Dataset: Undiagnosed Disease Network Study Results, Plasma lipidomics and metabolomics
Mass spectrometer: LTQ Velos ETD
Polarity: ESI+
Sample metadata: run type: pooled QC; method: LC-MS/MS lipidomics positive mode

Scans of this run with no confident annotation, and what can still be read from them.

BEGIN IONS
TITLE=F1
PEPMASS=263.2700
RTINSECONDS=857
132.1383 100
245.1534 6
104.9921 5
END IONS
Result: Best ion formula, uncertain: C14H35N2O2+.
Peak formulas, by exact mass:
  132.1383 C7H18NO+

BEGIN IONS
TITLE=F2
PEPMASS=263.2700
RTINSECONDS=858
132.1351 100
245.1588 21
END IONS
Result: Best ion formula, uncertain: C14H35N2O2+. A better scan would help confirm this. Much of the strong signal is not assigned to this ion.

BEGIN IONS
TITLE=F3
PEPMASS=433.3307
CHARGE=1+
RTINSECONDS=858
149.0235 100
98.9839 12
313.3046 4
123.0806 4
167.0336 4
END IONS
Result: Best ion formula, uncertain: C27H45O4+.
Possible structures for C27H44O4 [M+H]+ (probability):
  2-O-decyl 1-O-nonyl benzene-1,2-dicarboxylate, CCCCCCCCCCOC(=O)c1ccccc1C(=O)OCCCCCCCCC 0.16
  something else 0.84
Peak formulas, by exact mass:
  149.0235 C8H5O3+
